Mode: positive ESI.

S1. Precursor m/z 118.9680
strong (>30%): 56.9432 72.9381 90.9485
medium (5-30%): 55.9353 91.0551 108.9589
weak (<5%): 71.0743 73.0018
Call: Reads as inorganic or metal-containing ion. (p = 0.80). RT = 0.0 min

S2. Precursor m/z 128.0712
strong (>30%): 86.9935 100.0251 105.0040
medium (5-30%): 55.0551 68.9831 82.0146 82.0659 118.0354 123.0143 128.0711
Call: Best ion formula, uncertain: C6H10NO2+. Much of the strong signal is not assigned to this ion. RT = 0.7 min

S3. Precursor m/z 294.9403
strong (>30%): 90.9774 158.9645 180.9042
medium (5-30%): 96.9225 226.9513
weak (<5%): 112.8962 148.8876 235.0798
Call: Reads as inorganic or metal-containing ion. (p = 0.80). RT = 0.8 min

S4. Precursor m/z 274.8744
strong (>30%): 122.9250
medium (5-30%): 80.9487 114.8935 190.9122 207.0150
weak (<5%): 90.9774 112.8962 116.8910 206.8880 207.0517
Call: Reads as inorganic or metal-containing ion. (p = 0.80). RT = 0.8 min

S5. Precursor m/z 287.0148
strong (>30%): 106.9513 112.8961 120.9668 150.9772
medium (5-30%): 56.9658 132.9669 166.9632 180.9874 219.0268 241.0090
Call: Reads as inorganic or metal-containing ion. (p = 0.80). RT = 0.8 min

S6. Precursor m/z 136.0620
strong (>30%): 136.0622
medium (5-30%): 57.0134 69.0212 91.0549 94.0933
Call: Best ion formula, uncertain: C5H6N5+. RT = 1.2 min

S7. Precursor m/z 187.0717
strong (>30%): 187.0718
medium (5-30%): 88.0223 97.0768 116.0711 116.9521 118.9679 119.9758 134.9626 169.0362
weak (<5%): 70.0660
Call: The ion is C7H11N2O4+. A better scan would help confirm this. RT = 1.2 min

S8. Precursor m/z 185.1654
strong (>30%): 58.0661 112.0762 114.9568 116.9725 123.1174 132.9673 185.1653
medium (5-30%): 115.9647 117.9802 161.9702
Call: The ion is C10H21N2O+. RT = 1.4 min

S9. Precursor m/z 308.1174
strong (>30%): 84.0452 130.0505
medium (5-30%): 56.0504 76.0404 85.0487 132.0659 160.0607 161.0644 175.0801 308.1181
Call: Best ion formula, uncertain: C11H19N2O8+. The selected precursor is its M+1 isotope peak. (p = 0.65). RT = 1.5 min

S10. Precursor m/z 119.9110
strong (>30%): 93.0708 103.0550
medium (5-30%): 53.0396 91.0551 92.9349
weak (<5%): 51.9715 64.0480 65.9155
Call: Unknown. RT = 3.6 min

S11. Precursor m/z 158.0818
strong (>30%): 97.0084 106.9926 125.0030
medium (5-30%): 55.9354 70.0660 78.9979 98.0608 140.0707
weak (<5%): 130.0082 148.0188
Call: Likely formula C7H11NO3 ([M+H]+, ion C7H12NO3+). Much of the strong signal is not assigned to this ion. RT = 4.4 min

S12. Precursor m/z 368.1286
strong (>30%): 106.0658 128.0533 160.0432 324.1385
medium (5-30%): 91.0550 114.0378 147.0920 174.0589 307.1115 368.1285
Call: [M+H]+ of C16H21N3O5S; a weak lead is CC1(C)SC(C(NC(=O)C(N)c2ccccc2)C(=O)O)NC1C(=O)O or something close to it. Likely class: Carboxylic acids and derivatives. (p = 0.57). RT = 4.6 min.
Chance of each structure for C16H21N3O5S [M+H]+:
  CC1(C)SC(C(NC(=O)C(N)c2ccccc2)C(=O)O)NC1C(=O)O: 0.57
  not listed: 0.43
Peak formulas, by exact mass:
  m/z 91.0550 C7H7+
  m/z 106.0658 C7H8N+
  m/z 114.0378 C5H8NS+
  m/z 128.0533 C6H10NS+
  m/z 147.0920 C9H11N2+
  m/z 160.0432 C6H10NO2S+
  m/z 174.0589 C7H12NO2S+
  m/z 324.1385 C15H22N3O3S+ loss of CO2
  m/z 368.1285 C16H22N3O5S+ precursor

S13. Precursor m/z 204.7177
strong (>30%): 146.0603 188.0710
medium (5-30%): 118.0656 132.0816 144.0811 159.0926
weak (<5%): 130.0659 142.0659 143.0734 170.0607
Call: Unknown. RT = 4.6 min

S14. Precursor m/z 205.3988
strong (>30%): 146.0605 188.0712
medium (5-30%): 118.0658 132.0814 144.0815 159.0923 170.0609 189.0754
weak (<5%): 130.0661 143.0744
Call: No annotation. RT = 4.6 min

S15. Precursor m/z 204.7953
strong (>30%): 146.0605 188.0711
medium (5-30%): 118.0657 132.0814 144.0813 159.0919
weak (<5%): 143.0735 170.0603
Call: Unknown. RT = 4.6 min

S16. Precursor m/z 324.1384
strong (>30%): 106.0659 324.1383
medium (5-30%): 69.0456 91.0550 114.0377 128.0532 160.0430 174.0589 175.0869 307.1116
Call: [M+H]+ of C15H21N3O3S; best candidate, uncertain: CC1(C)SC(CNC(=O)C(N)c2ccccc2)NC1C(=O)O. Likely class: Carboxylic acids and derivatives. (p = 0.68). RT = 4.7 min.
Chance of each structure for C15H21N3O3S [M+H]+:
  CC1(C)SC(CNC(=O)C(N)c2ccccc2)NC1C(=O)O: 0.68
  not listed: 0.32
Peak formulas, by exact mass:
  m/z 69.0456 C3H5N2+
  m/z 91.0550 C7H7+
  m/z 106.0659 C7H8N+
  m/z 114.0377 C5H8NS+
  m/z 128.0532 C6H10NS+
  m/z 160.0430 C6H10NO2S+
  m/z 174.0589 C7H12NO2S+
  m/z 175.0869 C10H11N2O+
  m/z 324.1383 C15H22N3O3S+ precursor

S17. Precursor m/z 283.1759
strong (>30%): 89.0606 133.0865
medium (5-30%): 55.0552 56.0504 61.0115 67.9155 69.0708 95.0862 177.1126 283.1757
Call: [M+H]+ of C12H26O7, probably Hexaethylene glycol, OCCOCCOCCOCCOCCOCCO. Likely class: Organooxygen compounds. (p = 0.90). RT = 4.7 min.
Chance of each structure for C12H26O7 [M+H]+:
  Hexaethylene glycol, OCCOCCOCCOCCOCCOCCO: 0.90
  not listed: 0.10
Peak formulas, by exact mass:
  m/z 55.0552 C4H7+
  m/z 69.0708 C5H9+
  m/z 89.0606 C4H9O2+ (*CCOCCO)
  m/z 95.0862 C7H11+
  m/z 133.0865 C6H13O3+ (*CCOCCOCCO)
  m/z 177.1126 C8H17O4+ (*CCOCCOCCOCCO)
  m/z 283.1757 C12H27O7+ precursor

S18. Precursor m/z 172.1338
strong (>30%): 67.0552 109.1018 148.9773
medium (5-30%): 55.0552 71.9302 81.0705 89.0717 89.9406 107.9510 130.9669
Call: Likely formula C9H14O2 ([M+NH4]+, ion C9H18NO2+). (p = 0.80). RT = 5.3 min.
Peak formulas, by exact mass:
  m/z 55.0552 C4H7+
  m/z 67.0552 C5H7+
  m/z 81.0705 C6H9+ loss of C3H9NO2
  m/z 109.1018 C8H13+ loss of CH5NO2

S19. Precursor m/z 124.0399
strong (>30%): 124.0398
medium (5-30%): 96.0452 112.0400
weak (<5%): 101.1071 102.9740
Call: Likely formula C6H5NO2 ([M+H]+, ion C6H6NO2+). (p = 0.87). RT = 5.3 min.
Chance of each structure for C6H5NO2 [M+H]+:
  1-oxidoazepin-1-ium-4-one, O=c1ccc[n+]([O-])cc1: 0.07
  Isonicotinic acid, O=C(O)c1ccncc1: 0.05
  not listed: 0.88
Peak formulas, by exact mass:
  m/z 96.0452 C5H6NO+ loss of CO
  m/z 124.0398 C6H6NO2+ precursor

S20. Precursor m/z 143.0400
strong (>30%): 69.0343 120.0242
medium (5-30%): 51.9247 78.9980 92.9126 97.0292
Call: Fragments with one fitting formula: 69.0343 C4H5O+. RT = 5.5 min

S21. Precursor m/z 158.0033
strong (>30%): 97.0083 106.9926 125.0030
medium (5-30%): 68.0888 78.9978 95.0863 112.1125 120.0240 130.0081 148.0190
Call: Precursor loses CO to 130.0081. RT = 5.7 min

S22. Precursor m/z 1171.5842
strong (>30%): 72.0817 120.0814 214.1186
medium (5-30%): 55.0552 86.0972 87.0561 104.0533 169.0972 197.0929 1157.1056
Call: Fragments with one fitting formula: 120.0814 C8H10N+, 87.0561 C3H7N2O+, 86.0972 C5H12N+, 72.0817 C4H10N+, 55.0552 C4H7+. Often a marker: 120.0814 (phenylalanine immonium), 86.0972 (leucine or isoleucine immonium); isomers are possible. RT = 5.7 min

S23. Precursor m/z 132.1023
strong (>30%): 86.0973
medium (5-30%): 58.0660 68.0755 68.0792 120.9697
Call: Likely formula C6H13NO2 ([M+H]+, ion C6H14NO2+). Likely class: Carboxylic acids and derivatives. (p = 0.89). RT = 6.4 min.
Chance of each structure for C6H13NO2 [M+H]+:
  tert-leucine, CC(C)(C)C(N)C(=O)O: 0.12
  Isoleucine, CCC(C)C(N)C(=O)O: 0.05
  Leucine, CC(C)CC(N)C(=O)O: 0.03
  not listed: 0.80
Peak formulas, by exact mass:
  m/z 58.0660 C3H8N+ loss of C3H6O2
  m/z 86.0973 C5H12N+ loss of CH2O2

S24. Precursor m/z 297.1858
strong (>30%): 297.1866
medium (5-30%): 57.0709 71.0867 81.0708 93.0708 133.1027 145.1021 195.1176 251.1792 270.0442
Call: Best ion formula, uncertain: C20H25O2+. (p = 0.84). RT = 6.5 min.
Peak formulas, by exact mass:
  m/z 57.0709 C4H9+
  m/z 71.0867 C5H11+
  m/z 81.0708 C6H9+
  m/z 93.0708 C7H9+
  m/z 133.1027 C10H13+
  m/z 145.1021 C11H13+
  m/z 195.1176 C15H15+
  m/z 297.1866 C20H25O2+ precursor

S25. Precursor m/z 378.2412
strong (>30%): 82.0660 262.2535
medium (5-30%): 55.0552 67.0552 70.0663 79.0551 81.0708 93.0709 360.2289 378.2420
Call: The ion is C18H37NO5P+. Much of the strong signal is not assigned to this ion. RT = 7.9 min

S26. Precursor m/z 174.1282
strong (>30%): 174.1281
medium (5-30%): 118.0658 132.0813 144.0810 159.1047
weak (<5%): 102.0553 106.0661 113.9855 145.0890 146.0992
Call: [M+H]+ of C12H15N, probably 2,2,4-Trimethyl-1,2-dihydroquinoline, CC1=CC(C)(C)Nc2ccccc21. Likely class: Quinolines and derivatives. (p = 0.86). RT = 10.7 min.
Chance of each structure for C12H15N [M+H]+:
  2,2,4-Trimethyl-1,2-dihydroquinoline, CC1=CC(C)(C)Nc2ccccc21: 0.86
  not listed: 0.14
Peak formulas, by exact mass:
  m/z 106.0661 C7H8N+ loss of C5H8
  m/z 118.0658 C8H8N+ loss of C4H8
  m/z 132.0813 C9H10N+ loss of C3H6
  m/z 144.0810 C10H10N+ loss of C2H6
  m/z 145.0890 C10H11N+•
  m/z 159.1047 C11H13N+•
  m/z 174.1281 C12H16N+ precursor

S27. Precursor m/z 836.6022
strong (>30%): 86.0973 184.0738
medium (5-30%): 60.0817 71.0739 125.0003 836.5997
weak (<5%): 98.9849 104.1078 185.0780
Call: Fragments with one fitting formula: 86.0973 C5H12N+, 60.0817 C3H10N+. RT = 10.7 min

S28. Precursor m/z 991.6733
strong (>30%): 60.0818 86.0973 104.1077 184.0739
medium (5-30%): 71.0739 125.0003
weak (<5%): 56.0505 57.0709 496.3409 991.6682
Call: Best ion formula, uncertain: C48H101N2O14P2+. (p = 0.73). RT = 10.9 min.
Peak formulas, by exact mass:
  m/z 60.0818 C3H10N+
  m/z 86.0973 C5H12N+
  m/z 104.1077 C5H14NO+
  m/z 125.0003 C2H6O4P+
  m/z 184.0739 C5H15NO4P+
  m/z 991.6682 C48H101N2O14P2+ precursor

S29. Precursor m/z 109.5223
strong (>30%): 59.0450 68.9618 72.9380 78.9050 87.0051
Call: Reads as inorganic or metal-containing ion. (p = 0.65). RT = 11.5 min

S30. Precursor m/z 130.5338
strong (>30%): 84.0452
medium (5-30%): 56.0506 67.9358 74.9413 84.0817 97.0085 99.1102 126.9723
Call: Not annotated. RT = 11.7 min

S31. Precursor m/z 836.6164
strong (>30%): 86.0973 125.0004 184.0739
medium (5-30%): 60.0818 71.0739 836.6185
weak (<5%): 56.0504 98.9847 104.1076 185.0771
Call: Best ion formula, uncertain: C46H88NNaO8P+. This ion alone may not settle the call. (p = 0.76). RT = 13.5 min.
Peak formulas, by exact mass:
  m/z 60.0818 C3H10N+
  m/z 86.0973 C5H12N+
  m/z 104.1076 C5H14NO+
  m/z 836.6185 C46H88NNaO8P+ precursor

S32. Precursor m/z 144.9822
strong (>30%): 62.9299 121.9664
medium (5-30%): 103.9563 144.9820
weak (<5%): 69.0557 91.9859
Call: Reads as inorganic or metal-containing ion. (p = 0.80). RT = 13.9 min

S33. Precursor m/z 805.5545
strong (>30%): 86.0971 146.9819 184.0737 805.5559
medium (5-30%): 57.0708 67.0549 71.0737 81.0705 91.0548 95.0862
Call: Fragments with one fitting formula: 95.0862 C7H11+, 91.0548 C7H7+, 86.0971 C5H12N+, 81.0705 C6H9+, 67.0549 C5H7+, 57.0708 C4H9+. Often a marker: 91.0548 (benzyl or tropylium); isomers are possible. RT = 13.9 min

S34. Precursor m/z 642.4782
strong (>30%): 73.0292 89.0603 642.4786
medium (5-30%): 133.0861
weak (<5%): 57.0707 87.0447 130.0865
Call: Fragments with one fitting formula: 89.0603 C4H9O2+, 73.0292 C3H5O2+. Often a marker: 89.0603 (polyethylene glycol unit); isomers are possible. RT = 14.0 min

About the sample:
Acquired on: Q Exactive
Study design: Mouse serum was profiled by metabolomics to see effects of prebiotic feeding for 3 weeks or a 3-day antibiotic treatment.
Run type: pooled QC
Study: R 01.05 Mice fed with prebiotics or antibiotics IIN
